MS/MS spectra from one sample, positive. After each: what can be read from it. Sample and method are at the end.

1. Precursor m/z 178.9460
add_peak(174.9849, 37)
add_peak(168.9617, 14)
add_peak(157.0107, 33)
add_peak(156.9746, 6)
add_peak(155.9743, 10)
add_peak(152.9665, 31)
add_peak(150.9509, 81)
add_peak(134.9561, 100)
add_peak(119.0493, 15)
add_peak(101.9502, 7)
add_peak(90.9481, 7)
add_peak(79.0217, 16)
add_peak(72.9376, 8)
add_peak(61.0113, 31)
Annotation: Likely inorganic or metal-containing ion. RT 173 s.

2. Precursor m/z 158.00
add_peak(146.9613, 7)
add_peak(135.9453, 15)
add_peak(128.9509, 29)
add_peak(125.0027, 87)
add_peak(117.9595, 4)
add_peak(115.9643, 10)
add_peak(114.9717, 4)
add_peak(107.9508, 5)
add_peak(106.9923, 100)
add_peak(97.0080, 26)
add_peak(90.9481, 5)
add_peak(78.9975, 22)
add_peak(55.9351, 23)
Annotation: Likely inorganic or metal-containing ion. RT 180 s.

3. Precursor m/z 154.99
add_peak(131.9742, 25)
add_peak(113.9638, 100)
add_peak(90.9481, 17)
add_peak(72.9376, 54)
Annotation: Likely inorganic or metal-containing ion. RT 172 s.

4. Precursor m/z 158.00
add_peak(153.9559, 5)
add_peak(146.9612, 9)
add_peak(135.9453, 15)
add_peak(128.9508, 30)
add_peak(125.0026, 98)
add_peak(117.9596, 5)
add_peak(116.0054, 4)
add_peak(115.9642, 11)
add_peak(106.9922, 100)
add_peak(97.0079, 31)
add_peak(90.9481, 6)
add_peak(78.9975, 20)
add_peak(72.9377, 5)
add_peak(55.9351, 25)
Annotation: Likely inorganic or metal-containing ion. RT 176 s.

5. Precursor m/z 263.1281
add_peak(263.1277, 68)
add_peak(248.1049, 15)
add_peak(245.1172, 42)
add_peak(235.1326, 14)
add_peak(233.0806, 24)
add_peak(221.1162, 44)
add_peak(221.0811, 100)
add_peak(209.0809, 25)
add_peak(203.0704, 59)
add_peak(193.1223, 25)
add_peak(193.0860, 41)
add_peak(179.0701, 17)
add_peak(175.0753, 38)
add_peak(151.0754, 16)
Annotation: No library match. No confident formula. RT 179 s.

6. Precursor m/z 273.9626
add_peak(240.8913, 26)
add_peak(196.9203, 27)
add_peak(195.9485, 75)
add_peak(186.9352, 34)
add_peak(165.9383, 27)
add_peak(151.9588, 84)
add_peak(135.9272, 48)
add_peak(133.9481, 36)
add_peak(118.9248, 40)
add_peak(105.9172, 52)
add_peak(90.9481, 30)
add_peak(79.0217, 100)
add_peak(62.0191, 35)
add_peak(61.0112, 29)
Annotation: Likely inorganic or metal-containing ion. RT 174 s.

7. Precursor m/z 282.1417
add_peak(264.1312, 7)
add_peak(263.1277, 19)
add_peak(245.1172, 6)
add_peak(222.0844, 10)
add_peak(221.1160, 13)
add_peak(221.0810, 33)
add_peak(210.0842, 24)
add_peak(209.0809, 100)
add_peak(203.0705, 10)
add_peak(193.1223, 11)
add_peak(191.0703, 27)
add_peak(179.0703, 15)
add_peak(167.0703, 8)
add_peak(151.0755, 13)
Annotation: C15H21O5+; most likely C15H20O5 as [M+H]+. No structure assigned. What was isolated is the M+1 isotope of that ion. RT 178 s.

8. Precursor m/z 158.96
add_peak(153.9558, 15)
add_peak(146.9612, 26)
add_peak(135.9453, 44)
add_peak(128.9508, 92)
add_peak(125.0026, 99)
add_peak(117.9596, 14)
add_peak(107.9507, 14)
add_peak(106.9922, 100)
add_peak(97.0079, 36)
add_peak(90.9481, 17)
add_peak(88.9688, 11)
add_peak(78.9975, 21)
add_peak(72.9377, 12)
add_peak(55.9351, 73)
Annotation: Likely inorganic or metal-containing ion. RT 174 s.

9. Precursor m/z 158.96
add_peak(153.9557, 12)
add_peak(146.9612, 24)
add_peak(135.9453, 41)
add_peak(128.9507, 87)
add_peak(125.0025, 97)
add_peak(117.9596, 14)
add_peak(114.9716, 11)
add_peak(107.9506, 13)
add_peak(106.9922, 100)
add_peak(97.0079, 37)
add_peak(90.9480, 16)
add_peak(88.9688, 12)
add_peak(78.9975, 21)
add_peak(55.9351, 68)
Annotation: Likely inorganic or metal-containing ion. RT 182 s.

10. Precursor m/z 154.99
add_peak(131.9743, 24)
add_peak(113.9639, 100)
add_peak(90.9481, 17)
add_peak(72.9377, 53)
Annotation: Likely inorganic or metal-containing ion. RT 175 s.

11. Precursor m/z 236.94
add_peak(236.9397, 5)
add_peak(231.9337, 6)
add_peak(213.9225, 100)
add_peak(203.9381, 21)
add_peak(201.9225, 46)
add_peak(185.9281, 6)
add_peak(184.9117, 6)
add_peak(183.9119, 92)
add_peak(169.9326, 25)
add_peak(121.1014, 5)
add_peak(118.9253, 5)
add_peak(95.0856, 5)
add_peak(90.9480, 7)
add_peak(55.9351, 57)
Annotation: Likely inorganic or metal-containing ion. RT 173 s.

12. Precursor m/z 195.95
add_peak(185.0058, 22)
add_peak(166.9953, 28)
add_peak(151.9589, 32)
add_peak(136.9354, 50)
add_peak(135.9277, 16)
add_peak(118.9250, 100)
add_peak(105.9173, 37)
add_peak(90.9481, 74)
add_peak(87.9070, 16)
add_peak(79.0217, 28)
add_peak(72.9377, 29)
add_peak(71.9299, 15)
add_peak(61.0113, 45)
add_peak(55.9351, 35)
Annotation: Likely inorganic or metal-containing ion. RT 176 s.

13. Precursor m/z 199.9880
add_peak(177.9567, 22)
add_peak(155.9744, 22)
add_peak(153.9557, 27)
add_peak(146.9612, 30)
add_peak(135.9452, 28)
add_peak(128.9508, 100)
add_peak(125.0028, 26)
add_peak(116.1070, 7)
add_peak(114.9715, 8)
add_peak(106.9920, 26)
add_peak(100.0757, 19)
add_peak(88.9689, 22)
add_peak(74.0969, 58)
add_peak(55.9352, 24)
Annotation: Probably not a sample metabolite as such: iron adduct ion, FeC5H8N2O3+. RT 181 s.

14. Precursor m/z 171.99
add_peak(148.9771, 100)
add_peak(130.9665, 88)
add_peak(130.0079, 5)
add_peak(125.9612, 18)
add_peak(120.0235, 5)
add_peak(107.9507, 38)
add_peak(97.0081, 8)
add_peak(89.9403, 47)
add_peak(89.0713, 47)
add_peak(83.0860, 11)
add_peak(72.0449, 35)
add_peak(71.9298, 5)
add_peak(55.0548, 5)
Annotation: Likely inorganic or metal-containing ion. RT 174 s.

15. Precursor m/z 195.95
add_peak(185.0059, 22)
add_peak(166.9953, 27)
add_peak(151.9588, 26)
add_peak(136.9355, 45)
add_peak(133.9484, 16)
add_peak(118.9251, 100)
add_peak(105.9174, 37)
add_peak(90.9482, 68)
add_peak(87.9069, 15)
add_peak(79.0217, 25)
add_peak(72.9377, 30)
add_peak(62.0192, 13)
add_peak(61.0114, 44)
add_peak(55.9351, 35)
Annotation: Likely inorganic or metal-containing ion. RT 180 s.

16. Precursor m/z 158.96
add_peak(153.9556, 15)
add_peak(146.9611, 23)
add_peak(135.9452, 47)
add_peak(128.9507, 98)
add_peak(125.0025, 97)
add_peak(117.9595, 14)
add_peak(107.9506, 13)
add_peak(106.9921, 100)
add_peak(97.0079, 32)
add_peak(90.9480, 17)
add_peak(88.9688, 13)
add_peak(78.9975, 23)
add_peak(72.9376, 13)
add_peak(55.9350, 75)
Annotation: Likely inorganic or metal-containing ion. RT 171 s.

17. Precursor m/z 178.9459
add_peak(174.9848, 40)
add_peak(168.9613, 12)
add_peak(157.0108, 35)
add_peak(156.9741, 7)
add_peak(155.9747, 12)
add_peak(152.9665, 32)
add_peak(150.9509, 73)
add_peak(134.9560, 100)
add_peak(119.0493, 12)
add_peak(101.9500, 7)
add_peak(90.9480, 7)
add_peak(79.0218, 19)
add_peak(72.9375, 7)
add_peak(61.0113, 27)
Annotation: Likely inorganic or metal-containing ion. RT 170 s.

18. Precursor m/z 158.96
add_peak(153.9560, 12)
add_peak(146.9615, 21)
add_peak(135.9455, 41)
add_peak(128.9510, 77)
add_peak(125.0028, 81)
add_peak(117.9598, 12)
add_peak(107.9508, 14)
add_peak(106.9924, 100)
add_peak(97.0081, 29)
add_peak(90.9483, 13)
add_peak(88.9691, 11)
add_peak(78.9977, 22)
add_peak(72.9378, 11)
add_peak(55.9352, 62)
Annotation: Likely inorganic or metal-containing ion. RT 178 s.

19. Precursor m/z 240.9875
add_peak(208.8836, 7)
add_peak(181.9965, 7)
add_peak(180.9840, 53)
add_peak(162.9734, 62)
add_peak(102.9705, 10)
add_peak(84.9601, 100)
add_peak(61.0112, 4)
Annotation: Likely inorganic or metal-containing ion. RT 173 s.

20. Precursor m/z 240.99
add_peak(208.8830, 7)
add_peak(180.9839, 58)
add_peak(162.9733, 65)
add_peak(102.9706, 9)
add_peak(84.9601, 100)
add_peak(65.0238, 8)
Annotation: Likely inorganic or metal-containing ion. RT 181 s.

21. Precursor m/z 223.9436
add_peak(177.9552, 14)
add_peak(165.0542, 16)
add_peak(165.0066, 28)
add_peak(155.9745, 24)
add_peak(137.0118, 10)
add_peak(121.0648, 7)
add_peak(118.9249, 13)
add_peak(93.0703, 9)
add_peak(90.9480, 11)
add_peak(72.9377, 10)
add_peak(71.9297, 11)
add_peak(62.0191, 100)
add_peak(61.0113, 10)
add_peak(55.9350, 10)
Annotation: Likely inorganic or metal-containing ion. RT 170 s.

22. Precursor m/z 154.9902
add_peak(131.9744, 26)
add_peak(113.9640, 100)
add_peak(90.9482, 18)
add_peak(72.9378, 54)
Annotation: Likely inorganic or metal-containing ion. RT 179 s.

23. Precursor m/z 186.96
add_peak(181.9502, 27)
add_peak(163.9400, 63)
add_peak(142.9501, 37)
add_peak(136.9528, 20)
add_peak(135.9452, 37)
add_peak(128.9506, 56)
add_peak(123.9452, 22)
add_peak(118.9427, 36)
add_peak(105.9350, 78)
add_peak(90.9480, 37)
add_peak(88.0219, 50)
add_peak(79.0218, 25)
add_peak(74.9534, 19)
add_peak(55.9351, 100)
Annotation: Likely inorganic or metal-containing ion. RT 170 s.

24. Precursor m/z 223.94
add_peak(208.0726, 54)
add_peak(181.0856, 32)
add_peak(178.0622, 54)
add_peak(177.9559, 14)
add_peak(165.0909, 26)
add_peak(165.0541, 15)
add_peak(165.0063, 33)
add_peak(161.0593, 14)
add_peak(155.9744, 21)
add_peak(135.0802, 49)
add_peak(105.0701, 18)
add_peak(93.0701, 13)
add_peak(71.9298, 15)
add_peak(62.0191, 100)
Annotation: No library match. No confident formula. RT 182 s.

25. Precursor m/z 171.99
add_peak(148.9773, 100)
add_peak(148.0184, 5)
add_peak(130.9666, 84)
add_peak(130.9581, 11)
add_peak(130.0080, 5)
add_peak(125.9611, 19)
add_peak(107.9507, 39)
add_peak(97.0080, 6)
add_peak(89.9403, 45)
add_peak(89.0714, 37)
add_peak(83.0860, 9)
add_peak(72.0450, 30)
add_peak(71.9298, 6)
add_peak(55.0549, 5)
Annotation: Likely inorganic or metal-containing ion. RT 180 s.

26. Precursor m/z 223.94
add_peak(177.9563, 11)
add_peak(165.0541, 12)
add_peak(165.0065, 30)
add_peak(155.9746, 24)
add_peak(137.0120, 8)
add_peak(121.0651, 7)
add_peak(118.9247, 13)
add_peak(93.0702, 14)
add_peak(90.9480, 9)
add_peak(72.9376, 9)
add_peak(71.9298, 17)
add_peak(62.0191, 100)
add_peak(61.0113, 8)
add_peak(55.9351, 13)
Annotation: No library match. No confident formula. RT 174 s.

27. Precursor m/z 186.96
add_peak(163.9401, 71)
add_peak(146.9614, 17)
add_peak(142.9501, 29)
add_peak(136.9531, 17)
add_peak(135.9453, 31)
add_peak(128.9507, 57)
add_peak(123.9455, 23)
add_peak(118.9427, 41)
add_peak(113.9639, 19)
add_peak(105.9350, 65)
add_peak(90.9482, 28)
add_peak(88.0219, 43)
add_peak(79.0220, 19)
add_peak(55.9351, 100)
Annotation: Likely inorganic or metal-containing ion. RT 181 s.

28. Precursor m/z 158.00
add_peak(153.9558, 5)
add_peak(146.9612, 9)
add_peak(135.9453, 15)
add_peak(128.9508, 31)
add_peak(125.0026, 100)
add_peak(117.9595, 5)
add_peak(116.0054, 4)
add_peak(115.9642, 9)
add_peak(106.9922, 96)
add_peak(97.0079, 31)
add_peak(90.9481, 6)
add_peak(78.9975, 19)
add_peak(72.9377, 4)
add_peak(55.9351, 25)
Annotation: Likely inorganic or metal-containing ion. RT 169 s.

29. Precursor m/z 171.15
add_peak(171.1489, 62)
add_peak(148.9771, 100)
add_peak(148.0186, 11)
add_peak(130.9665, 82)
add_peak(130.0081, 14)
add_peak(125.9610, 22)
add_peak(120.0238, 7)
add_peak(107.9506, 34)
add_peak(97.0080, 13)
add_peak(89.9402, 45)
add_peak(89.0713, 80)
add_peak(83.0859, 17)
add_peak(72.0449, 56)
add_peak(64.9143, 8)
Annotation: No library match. No confident formula. Small ions: 89.0713 C3H9N2O+, 83.0859 C6H11+, 72.0449 C3H6NO+. RT 172 s.

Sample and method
Organism: Euphorbiaceae
MS platform: Q-Exactive Plus
Preparation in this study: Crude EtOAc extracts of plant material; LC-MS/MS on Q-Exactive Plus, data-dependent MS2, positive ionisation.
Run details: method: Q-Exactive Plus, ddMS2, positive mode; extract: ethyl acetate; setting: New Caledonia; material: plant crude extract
Project: New Caledonian Euphorbiaceae part2
